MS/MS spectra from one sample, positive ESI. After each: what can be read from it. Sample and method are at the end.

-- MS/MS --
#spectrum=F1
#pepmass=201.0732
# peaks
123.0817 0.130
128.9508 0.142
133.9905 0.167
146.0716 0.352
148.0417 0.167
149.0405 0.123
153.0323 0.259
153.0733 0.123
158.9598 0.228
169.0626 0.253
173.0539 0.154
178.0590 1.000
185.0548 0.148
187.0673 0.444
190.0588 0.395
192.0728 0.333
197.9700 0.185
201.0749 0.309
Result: Unknown. tR 398 s.

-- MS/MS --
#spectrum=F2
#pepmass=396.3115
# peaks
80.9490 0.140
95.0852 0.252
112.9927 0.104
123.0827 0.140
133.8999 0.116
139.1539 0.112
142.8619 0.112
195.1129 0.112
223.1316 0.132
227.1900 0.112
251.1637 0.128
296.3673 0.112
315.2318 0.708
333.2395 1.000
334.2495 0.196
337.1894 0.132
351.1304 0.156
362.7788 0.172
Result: Tentative composition C23H42NO4+. Estimated probability 0.89. tR 573 s.
Annotated peaks: 95.0852 = C7H11+; 223.1316 = C13H19O3+ (C10H23NO lost); 251.1637 = C15H23O3+ (C8H19NO lost); 315.2318 = C21H31O2+ (C2H11NO2 lost); 333.2395 = C21H33O3+ (C2H9NO lost)

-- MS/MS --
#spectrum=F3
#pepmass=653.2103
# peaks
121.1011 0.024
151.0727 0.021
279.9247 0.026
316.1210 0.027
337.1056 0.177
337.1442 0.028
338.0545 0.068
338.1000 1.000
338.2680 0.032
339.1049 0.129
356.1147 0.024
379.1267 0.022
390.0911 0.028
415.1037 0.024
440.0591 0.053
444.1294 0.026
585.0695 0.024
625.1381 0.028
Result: Ion C34H34N2NaO10+, likely [2M+Na]+ of C17H17NO5; structure open. This ion alone may not settle the call. Estimated probability 0.80. tR 361 s.

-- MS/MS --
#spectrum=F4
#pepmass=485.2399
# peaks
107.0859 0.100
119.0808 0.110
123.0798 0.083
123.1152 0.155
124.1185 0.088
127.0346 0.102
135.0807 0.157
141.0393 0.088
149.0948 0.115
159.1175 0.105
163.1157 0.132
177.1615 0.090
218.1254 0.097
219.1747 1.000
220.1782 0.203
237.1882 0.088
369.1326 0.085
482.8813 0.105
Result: Tentative composition C24H37O10+. This scan alone may not settle the call. Estimated probability 0.70. tR 196 s.
Annotated peaks: 107.0859 = C8H11+; 123.0798 = C8H11O+; 135.0807 = C9H11O+; 141.0393 = C3H9O6+; 149.0948 = C10H13O+; 159.1175 = C12H15+; 219.1747 = C15H23O+; 369.1326 = C21H21O6+ (C3H16O4 lost)

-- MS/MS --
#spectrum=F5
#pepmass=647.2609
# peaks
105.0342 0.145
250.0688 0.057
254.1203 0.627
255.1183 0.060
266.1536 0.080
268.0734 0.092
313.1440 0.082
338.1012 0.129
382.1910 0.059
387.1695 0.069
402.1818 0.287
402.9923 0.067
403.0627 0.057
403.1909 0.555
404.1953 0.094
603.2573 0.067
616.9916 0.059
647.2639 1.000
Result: Ion C38H40NaO8+, likely [M+Na]+ of C38H40O8; structure open. This scan alone may not settle the call. Estimated probability 0.91. tR 576 s.
Possible structures for C38H40O8 [M+Na]+ (probability): 0.27 C=CC(C)(C)c1cc2c(OC3c4c(ccc5ccc(=O)oc45)OC(C)(C)C3O)c3c(c(C(C)(C)C=C)c2oc1=O)OC(C)(C)C=C3; 0.73 not listed
Annotated peaks: 105.0342 = C7H5O+; 313.1440 = C19H21O4+; 387.1695 = C27H24NaO+; 647.2639 = C38H40NaO8+ precursor

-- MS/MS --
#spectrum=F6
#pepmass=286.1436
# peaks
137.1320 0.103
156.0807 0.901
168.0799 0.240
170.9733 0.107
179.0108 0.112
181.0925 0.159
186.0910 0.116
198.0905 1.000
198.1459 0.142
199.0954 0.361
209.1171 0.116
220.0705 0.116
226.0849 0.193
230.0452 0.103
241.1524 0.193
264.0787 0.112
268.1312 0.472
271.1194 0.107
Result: Ion C17H20NO3+, likely [M+H]+ of C17H19NO3; structure open. Estimated probability 0.82. tR 237 s.
Annotated peaks: 156.0807 = C11H10N+ (C6H10O3 lost); 168.0799 = C12H10N+ (C5H10O3 lost); 186.0910 = C12H12NO+ (C5H8O2 lost); 198.0905 = C13H12NO+ (C4H8O2 lost); 209.1171 = C12H17O3+ (C5H3N lost); 226.0849 = C14H12NO2+ (C3H8O lost); 268.1312 = C17H18NO2+ (H2O lost)

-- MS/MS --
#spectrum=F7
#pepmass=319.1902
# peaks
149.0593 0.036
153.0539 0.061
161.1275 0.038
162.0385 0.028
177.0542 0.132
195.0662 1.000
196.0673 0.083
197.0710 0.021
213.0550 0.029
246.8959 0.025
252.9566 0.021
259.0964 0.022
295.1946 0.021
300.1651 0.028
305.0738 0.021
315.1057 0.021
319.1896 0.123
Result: Ion C19H27O4+, likely [M+H]+ of C19H26O4; structure open. This scan alone may not settle the call. Estimated probability 0.74. tR 495 s.
Annotated peaks: 153.0539 = C8H9O3+ (C11H18O lost); 177.0542 = C10H9O3+ (C9H18O lost); 195.0662 = C10H11O4+ (C9H16 lost); 319.1896 = C19H27O4+ precursor

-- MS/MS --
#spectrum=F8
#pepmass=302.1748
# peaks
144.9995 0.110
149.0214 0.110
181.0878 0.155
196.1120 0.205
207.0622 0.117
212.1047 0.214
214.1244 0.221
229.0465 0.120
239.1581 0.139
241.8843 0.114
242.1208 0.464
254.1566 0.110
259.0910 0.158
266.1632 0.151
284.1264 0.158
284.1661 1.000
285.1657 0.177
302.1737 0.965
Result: Tentative composition C18H24NO3+. tR 223 s.

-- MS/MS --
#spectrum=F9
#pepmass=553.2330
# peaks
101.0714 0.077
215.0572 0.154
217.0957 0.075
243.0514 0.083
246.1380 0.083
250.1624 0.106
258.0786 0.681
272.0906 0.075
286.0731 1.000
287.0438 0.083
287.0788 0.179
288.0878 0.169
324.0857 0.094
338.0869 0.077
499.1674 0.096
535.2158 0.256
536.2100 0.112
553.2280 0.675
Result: Mass differences fit NH3 to 536.2100. By mass alone: 101.0714 C4H9N2O+. Ranked ion formulas (unconfirmed): C25H37N4O8S+ (score 0.17, explains 86%). tR 507 s.

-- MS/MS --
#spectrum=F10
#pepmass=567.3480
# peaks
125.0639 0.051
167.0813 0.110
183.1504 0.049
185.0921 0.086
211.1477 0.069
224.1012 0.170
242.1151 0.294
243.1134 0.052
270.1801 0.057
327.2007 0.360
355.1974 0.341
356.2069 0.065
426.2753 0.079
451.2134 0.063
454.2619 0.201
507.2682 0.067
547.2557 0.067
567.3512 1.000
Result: Tentative composition C27H47N6O7+. Estimated probability 0.64. tR 224 s.
Possible structures for C27H46N6O7 [M+H]+ (probability): 0.38 Cyclo(glycylleucylvalylleucylprolylseryl), CC(C)CC1N=C(O)C(C(C)C)N=C(O)C(CC(C)C)N=C(O)CN=C(O)C(CO)N=C(O)C2CCCN2C1=O; 0.62 not listed
Annotated peaks: 167.0813 = C8H11N2O2+; 183.1504 = C10H19N2O+; 185.0921 = C8H13N2O3+; 211.1477 = C16H19+; 243.1134 = C14H15N2O2+; 270.1801 = C13H24N3O3+; 355.1974 = C16H27N4O5+; 356.2069 = C18H30NO6+; 426.2753 = C25H36N3O3+ (C2H11N3O4 lost); 454.2619 = C21H36N5O6+ (C6H11NO lost); 567.3512 = C27H47N6O7+ precursor

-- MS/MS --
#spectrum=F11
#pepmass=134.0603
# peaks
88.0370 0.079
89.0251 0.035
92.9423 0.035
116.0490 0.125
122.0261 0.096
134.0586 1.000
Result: The ion is C8H8NO+. May be an in-source fragment. tR 312 s.

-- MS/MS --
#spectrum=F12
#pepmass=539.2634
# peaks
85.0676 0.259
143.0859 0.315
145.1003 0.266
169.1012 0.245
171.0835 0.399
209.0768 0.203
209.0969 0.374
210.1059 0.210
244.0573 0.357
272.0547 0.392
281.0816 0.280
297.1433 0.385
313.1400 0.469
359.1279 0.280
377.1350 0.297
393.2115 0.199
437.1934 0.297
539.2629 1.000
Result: By mass alone: 169.1012 C13H13+, 143.0859 C11H11+. tR 450 s.

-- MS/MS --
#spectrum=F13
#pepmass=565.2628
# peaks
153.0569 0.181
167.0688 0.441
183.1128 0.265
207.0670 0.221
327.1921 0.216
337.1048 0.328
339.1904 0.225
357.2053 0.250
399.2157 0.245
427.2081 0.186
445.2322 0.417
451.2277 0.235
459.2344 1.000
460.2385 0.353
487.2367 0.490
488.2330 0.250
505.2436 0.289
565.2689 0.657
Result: Tentative composition C29H41O11+. This scan alone may not settle the call. Estimated probability 0.80. tR 216 s.
Annotated peaks: 167.0688 = C9H11O3+; 207.0670 = C11H11O4+; 357.2053 = C22H29O4+; 399.2157 = C24H31O5+ (C5H10O6 lost); 427.2081 = C25H31O6+ (C4H10O5 lost); 459.2344 = C26H35O7+ (C3H6O4 lost); 487.2367 = C27H35O8+ (C2H6O3 lost); 505.2436 = C27H37O9+ (C2H4O2 lost); 565.2689 = C29H41O11+ precursor

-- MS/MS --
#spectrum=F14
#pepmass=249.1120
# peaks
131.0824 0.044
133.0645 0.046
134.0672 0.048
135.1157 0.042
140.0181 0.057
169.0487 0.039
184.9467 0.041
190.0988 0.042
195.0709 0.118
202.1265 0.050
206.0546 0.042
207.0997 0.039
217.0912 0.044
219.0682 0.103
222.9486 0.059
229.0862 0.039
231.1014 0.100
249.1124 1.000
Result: Tentative composition C14H17O4+. tR 429 s.

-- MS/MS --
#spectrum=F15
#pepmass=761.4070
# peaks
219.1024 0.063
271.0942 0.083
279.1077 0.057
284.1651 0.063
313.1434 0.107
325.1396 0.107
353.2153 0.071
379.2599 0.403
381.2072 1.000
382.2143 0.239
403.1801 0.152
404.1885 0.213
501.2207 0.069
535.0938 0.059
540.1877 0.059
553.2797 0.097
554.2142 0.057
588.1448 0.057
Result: Tentative composition C48H57O8+. Estimated probability 0.53. tR 533 s.
Annotated peaks: 219.1024 = C13H15O3+; 271.0942 = C16H15O4+; 279.1077 = C11H19O8+; 313.1434 = C19H21O4+; 353.2153 = C16H33O8+; 379.2599 = C26H35O2+; 381.2072 = C24H29O4+; 553.2797 = C32H41O8+

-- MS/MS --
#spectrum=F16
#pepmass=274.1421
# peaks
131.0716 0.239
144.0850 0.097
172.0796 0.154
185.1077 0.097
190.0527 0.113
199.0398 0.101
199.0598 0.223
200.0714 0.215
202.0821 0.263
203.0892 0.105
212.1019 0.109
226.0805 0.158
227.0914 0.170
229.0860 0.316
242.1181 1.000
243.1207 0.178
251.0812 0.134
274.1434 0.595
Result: Tentative composition C16H20NO3+. This scan alone may not settle the call. Estimated probability 0.83. tR 193 s.
Annotated peaks: 131.0716 = C6H11O3+ (C10H9N lost); 200.0714 = C12H10NO2+ (C4H10O lost); 229.0860 = C14H13O3+ (C2H7N lost); 242.1181 = C15H16NO2+ (CH4O lost); 274.1434 = C16H20NO3+ precursor

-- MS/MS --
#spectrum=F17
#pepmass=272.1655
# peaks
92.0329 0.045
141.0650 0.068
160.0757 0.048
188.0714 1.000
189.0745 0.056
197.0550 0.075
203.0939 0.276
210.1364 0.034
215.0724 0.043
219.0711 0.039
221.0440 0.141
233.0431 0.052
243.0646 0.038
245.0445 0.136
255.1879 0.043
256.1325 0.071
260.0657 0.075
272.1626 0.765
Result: Ion C17H22NO2+, likely [M+H]+ of C17H21NO2; structure open. This scan alone may not settle the call. Estimated probability 0.87. tR 259 s.
Possible structures for C17H21NO2 [M+H]+ (probability): 0.15 COc1cccc2c(=O)cc(CCC=C(C)C)n(C)c12 (in silico); 0.85 not listed
Annotated peaks: 160.0757 = C10H10NO+ (C7H12O lost); 188.0714 = C11H10NO2+ (C6H12 lost); 256.1325 = C16H18NO2+ (CH4 lost); 272.1626 = C17H22NO2+ precursor

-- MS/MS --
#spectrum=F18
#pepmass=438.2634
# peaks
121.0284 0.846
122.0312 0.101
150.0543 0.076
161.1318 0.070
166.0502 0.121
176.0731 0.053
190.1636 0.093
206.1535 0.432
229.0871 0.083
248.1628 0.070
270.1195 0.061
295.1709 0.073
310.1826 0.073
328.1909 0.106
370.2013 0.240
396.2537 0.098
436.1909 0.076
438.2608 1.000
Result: Tentative composition C27H36NO4+. Estimated probability 0.70. tR 508 s.
Annotated peaks: 121.0284 = C7H5O2+; 150.0543 = C8H8NO2+; 161.1318 = C12H17+; 166.0502 = C8H8NO3+; 206.1535 = C13H20NO+; 229.0871 = C14H13O3+; 248.1628 = C15H22NO2+ (C12H14O2 lost); 295.1709 = C20H23O2+ (C7H13NO2 lost); 310.1826 = C20H24NO2+ (C7H12O2 lost); 328.1909 = C20H26NO3+ (C7H10O lost); 370.2013 = C22H28NO4+ (C5H8 lost); 396.2537 = C25H34NO3+ (C2H2O lost); 438.2608 = C27H36NO4+ precursor

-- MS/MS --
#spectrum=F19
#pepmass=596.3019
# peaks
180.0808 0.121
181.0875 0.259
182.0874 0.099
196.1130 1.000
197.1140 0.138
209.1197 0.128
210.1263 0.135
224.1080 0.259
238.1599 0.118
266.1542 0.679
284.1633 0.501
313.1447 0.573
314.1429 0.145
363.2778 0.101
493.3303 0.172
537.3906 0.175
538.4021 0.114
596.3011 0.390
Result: Tentative composition C38H38N5O2+. Estimated probability 0.51. tR 524 s.
Annotated peaks: 180.0808 = C13H10N+; 196.1130 = C14H14N+; 210.1263 = C15H16N+; 224.1080 = C15H14NO+; 238.1599 = C17H20N+; 266.1542 = C18H20NO+; 284.1633 = C18H22NO2+; 313.1447 = C20H17N4+; 596.3011 = C38H38N5O2+ precursor

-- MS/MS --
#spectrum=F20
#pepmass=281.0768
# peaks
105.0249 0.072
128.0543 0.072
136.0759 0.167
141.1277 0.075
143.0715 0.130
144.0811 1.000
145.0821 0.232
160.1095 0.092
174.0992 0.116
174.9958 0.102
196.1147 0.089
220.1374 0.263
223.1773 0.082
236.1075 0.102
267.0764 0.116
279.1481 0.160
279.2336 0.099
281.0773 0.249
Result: Tentative composition C15H14NaO4+. This ion alone may not settle the call. Much of the strong signal is not assigned to this ion. tR 295 s.

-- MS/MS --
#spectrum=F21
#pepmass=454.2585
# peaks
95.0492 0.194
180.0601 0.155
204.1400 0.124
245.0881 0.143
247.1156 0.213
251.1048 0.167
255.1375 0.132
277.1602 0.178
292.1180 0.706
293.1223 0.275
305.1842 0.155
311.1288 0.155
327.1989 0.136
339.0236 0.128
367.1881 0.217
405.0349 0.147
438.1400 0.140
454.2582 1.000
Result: Not annotated. tR 449 s.

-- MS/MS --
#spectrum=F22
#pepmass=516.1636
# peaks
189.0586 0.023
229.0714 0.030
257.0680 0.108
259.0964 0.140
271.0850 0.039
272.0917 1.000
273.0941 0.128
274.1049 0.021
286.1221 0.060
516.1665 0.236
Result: Tentative composition C29H26NO8+. Estimated probability 0.54. tR 374 s.
Possible structures for C29H25NO8 [M+H]+ (probability): 0.11 Neoacrimarine G, COc1cc(O)c2c(=O)c3cccc(OC4c5c(ccc6ccc(=O)oc56)OC(C)(C)C4O)c3n(C)c2c1; 0.89 not listed
Annotated peaks: 259.0964 = C15H15O4+; 272.0917 = C15H14NO4+; 286.1221 = C20H16NO+; 516.1665 = C29H26NO8+ precursor

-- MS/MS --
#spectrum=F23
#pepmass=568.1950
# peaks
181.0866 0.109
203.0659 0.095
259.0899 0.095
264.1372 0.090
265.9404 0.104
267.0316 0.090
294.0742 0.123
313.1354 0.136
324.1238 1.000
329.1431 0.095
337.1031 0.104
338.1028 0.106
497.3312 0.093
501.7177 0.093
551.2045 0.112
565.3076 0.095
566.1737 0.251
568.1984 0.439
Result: Tentatively Cn1c2c(OC3c4c(ccc5ccc(=O)oc45)OC(C)(C)C3O)cccc2c(=O)c2c(O)cc3c(c21)C=CC(C)(C)O3 (C33H29NO8, [M+H]+). This scan alone may not settle the call. Estimated probability 0.58. tR 460 s.
Possible structures for C33H29NO8 [M+H]+ (probability): 0.58 Cn1c2c(OC3c4c(ccc5ccc(=O)oc45)OC(C)(C)C3O)cccc2c(=O)c2c(O)cc3c(c21)C=CC(C)(C)O3; 0.42 not listed
Annotated peaks: 181.0866 = C10H13O3+; 264.1372 = C18H18NO+; 294.0742 = C17H12NO4+; 324.1238 = C19H18NO4+; 338.1028 = C19H16NO5+; 568.1984 = C33H30NO8+ precursor

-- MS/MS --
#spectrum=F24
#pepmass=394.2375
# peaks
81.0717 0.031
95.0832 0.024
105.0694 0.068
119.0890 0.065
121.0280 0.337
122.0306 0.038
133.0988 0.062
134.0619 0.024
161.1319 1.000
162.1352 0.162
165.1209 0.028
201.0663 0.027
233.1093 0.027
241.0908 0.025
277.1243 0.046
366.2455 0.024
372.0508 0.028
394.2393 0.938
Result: Tentative composition C25H32NO3+. This scan alone may not settle the call. Estimated probability 0.78. tR 441 s.
Annotated peaks: 105.0694 = C8H9+; 121.0280 = C7H5O2+; 161.1319 = C12H17+; 277.1243 = C19H17O2+ (C6H15NO lost); 394.2393 = C25H32NO3+ precursor

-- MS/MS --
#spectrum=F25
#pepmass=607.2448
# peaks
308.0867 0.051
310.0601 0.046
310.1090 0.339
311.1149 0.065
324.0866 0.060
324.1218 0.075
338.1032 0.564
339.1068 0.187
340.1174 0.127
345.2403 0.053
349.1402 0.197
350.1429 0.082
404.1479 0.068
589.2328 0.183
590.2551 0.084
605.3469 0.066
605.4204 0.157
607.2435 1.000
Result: Tentative composition C36H35N2O7+. Estimated probability 0.81. tR 493 s.
Possible structures for C36H34N2O7 [M+H]+ (probability): 0.20 Cancentrine, COc1ccc2c(c1O)Oc1c(OC)ccc3c1C1=C2C(=O)C2(CC4C5Cc6ccc(OC)c7c6C4(CCN5C)C2O7)N1CC3; 0.03 COc1ccc2c3c1Oc1c(ccc(CO)c1O)C1=C3N(CC2)C2(CC3C4Cc5ccc(OC)c6c5C3(CCN4C)C2O6)C1=O; 0.77 not listed
Annotated peaks: 310.1090 = C18H16NO4+; 324.0866 = C18H14NO5+; 324.1218 = C19H18NO4+; 338.1032 = C19H16NO5+; 340.1174 = C19H18NO5+; 349.1402 = C17H21N2O6+; 404.1479 = C24H22NO5+; 589.2328 = C36H33N2O6+ (H2O lost); 607.2435 = C36H35N2O7+ precursor

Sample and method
Species: Citrus sinensis
MS platform: maXis 4G
Preparation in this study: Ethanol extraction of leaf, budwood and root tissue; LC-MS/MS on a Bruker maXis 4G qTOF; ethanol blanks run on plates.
Genotype: rootstock Swingle
Health: Survivor
Setting: orchard grove
Disease rating: 1
Extract: ethanol
Material: Roots
Strain: Hamlin scion
Title: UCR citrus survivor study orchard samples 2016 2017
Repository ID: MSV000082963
